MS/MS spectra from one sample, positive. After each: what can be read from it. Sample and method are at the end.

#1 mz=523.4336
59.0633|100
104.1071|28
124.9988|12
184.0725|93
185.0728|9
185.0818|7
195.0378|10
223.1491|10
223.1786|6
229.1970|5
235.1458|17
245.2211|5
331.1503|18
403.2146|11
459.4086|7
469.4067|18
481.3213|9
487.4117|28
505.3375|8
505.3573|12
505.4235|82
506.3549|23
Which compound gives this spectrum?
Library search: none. Formula: undetermined. Mass differences fit 3 H2O to 469.4067. Low-mass fragments fit 104.1071 C5H14NO+. Often a marker: 104.1071 (choline); isomers are possible. Observed at 145 s.

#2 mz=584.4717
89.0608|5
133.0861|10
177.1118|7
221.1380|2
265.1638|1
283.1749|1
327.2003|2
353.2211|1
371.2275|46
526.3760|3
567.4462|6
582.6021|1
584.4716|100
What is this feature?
[M+NH4]+ of C30H62O9; a weak lead is CCCCCCCCCCCCCCOCCOCCOCCOCCOCCOCCOCCOCCO or something close to it. (p = 0.51). Observed at 146 s.
Possible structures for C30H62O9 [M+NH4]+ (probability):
  0.39 CCCCCCCCCCCCCCOCCOCCOCCOCCOCCOCCOCCOCCO
  0.05 CCCCCCCCCCCCC(C)OCCOCCOCCOCCOCCOCCOCCOCCO (in silico)
  0.56 something else
Assigned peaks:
  89.0608 C4H9O2+
  133.0861 C6H13O3+
  177.1118 C8H17O4+
  327.2003 C14H31O8+
  371.2275 C16H35O9+
  567.4462 C30H63O9+ (NH3 lost)
  584.4716 precursor

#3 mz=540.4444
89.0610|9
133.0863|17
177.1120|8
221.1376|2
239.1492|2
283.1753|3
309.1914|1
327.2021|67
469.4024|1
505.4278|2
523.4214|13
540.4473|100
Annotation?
Likely formula C28H58O8 ([M+NH4]+, ion C28H62NO8+). (p = 0.87). Observed at 150 s.
Possible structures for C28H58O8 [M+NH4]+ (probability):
  0.26 CCCCCCCCCCCCCCOCCOCCOCCOCCOCCOCCOCCO
  0.06 CCCCCCCCCCCCC(C)OCCOCCOCCOCCOCCOCCOCCO (in silico)
  0.68 something else
Assigned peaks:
  283.1753 C12H27O7+
  327.2021 C14H31O8+
  523.4214 C28H59O8+ (NH3 lost)
  540.4473 precursor

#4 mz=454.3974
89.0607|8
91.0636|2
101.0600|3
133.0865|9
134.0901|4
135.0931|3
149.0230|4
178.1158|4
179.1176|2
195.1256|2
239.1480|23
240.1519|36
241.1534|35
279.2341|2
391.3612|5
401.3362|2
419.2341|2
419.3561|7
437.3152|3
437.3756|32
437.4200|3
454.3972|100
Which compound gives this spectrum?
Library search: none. Formula: undetermined. Mass differences fit NH3 to 437.3756. Low-mass fragments fit 89.0607 C4H9O2+. Often a marker: 89.0607 (polyethylene glycol unit); isomers are possible. Observed at 158 s.

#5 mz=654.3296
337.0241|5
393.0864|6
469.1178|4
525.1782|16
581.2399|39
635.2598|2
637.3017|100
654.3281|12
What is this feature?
Ion formula probably C33H54NO8P2+. This spectrum alone may not be enough to confirm it. Observed at 160 s.

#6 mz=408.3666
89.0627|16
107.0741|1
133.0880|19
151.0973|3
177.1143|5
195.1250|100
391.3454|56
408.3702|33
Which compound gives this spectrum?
The ion is C22H50NO5+. Observed at 160 s.

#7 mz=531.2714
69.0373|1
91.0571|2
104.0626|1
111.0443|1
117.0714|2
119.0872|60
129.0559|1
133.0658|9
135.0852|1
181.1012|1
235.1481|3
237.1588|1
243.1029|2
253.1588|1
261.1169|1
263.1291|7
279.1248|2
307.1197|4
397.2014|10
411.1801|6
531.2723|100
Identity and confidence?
Ion formula probably C33H39O6+. This ion alone may not settle the call. Observed at 160 s.

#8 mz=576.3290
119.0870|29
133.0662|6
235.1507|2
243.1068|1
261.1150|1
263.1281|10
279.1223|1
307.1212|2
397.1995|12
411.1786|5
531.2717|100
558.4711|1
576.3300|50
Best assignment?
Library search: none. Ranked ion formulas (unconfirmed): C28H51NO9P+ 0.19. Low-mass fragments fit 119.0870 C9H11+. Observed at 161 s.

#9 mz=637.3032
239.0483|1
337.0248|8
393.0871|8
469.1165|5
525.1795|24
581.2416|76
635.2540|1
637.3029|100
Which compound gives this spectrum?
Ion formula probably C33H51O8P2+. This ion alone may not settle the call. (p = 0.69). Observed at 161 s.
Assigned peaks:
  337.0248 C11H15O8P2+
  393.0871 C15H23O8P2+
  469.1165 C21H27O8P2+
  525.1795 C25H35O8P2+
  581.2416 C29H43O8P2+ (C4H8 lost)
  637.3029 precursor

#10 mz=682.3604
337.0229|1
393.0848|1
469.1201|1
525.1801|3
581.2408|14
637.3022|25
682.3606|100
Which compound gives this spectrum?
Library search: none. Ranked ion formulas (unconfirmed): C35H56NO10S+ 0.21. Observed at 161 s.

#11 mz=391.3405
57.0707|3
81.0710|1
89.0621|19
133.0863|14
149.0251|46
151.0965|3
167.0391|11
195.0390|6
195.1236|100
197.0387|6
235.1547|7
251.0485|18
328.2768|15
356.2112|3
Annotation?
[M+H]+ of C22H46O5; a weak lead is 2-[2-[2-(2-tetradecoxyethoxy)ethoxy]ethoxy]ethanol, CCCCCCCCCCCCCCOCCOCCOCCOCCO or something close to it. A better scan would help confirm this. (p = 0.55). Observed at 163 s.
Possible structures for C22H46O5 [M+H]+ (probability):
  0.55 2-[2-[2-(2-tetradecoxyethoxy)ethoxy]ethoxy]ethanol, CCCCCCCCCCCCCCOCCOCCOCCOCCO
  0.45 something else
Assigned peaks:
  195.1236 C8H19O5+
  235.1547 C11H23O5+

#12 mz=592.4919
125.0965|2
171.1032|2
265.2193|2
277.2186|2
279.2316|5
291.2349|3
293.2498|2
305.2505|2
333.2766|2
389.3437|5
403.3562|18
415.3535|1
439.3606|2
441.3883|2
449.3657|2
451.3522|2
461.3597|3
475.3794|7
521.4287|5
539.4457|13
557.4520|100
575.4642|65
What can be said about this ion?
Ion formula probably C36H66NO5+. This ion alone may not settle the call. Observed at 163 s.

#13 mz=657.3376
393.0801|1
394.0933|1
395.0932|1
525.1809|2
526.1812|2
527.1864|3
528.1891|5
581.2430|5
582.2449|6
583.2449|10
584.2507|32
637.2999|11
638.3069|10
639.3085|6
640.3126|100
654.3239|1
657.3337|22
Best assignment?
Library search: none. Ranked ion formulas (unconfirmed): C35H49N2O10+ 0.23. Mass differences fit NH3 to 640.3126. Observed at 163 s.

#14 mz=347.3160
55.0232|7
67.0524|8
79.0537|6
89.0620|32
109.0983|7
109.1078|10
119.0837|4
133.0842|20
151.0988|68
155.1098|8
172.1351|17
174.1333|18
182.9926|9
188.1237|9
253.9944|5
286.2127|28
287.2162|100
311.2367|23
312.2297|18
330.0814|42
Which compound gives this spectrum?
Ion formula probably C20H43O4+. A better scan would help confirm this. Observed at 170 s.

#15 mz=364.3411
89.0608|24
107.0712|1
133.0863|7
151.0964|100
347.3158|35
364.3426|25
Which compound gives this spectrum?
[M+NH4]+ of C20H42O4; probably 2-[2-(2-tetradecoxyethoxy)ethoxy]ethanol, CCCCCCCCCCCCCCOCCOCCOCCO or a near isomer. (p = 0.72). Observed at 171 s.
Possible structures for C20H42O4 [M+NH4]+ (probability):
  0.72 2-[2-(2-tetradecoxyethoxy)ethoxy]ethanol, CCCCCCCCCCCCCCOCCOCCOCCO
  0.28 something else
Assigned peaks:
  151.0964 C6H15O4+
  347.3158 C20H43O4+ (NH3 lost)
  364.3426 precursor

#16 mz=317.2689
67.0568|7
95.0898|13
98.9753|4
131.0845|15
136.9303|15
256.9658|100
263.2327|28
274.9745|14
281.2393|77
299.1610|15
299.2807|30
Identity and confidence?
Ion formula probably C18H37O4+. A better scan would help confirm this. Some main peaks are unassigned, so the spectrum may be mixed. Observed at 173 s.

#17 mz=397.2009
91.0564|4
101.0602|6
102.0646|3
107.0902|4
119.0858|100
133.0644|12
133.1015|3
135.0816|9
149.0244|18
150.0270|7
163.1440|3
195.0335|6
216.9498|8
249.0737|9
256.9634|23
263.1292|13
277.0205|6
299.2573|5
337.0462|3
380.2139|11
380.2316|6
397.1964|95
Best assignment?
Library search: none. Formula: undetermined. Low-mass fragments fit 135.0816 C9H11O+, 119.0858 C9H11+. Observed at 173 s.

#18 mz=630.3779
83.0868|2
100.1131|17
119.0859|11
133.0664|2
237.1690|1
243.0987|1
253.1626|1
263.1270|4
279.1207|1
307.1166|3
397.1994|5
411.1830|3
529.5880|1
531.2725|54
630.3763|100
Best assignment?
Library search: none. Formula: undetermined. Low-mass fragments fit 119.0859 C9H11+, 100.1131 C6H14N+. Observed at 175 s.

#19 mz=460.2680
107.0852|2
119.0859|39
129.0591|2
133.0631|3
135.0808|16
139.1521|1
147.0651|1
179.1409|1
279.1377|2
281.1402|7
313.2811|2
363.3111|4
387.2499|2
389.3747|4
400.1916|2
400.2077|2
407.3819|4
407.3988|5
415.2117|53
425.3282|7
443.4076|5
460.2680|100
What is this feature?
Ion formula probably C26H38NO6+. (p = 0.59). Observed at 178 s.
Assigned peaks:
  119.0859 C9H11+
  135.0808 C9H11O+
  281.1402 C15H21O5+
  415.2117 C24H31O6+ (C2H7N lost)
  460.2680 precursor

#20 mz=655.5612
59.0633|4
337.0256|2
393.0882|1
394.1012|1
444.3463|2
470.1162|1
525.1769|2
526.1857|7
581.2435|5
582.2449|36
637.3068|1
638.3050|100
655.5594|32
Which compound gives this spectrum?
The ion is C38H75N2O6+. This ion alone may not settle the call. Some main peaks are unassigned, so the spectrum may be mixed. Observed at 180 s.

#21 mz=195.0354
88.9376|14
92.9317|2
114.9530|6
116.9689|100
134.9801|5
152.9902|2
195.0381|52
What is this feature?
Reads as inorganic or metal-containing ion. (p = 0.80). Observed at 183 s.

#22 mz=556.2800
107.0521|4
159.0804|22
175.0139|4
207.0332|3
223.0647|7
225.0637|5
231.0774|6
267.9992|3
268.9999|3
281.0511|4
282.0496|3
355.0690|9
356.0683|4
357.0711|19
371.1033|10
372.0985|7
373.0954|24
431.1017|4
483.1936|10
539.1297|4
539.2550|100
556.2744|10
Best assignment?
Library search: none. Ranked ion formulas (unconfirmed): C31H37F3N3O3+ 0.13. Mass differences fit NH3 to 539.2550. Observed at 184 s.

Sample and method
Source: Homo sapiens
Clinical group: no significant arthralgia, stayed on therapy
Method: positive mode
Material: serum
Treatment: aromatase inhibitor therapy
Time: 3 months
Data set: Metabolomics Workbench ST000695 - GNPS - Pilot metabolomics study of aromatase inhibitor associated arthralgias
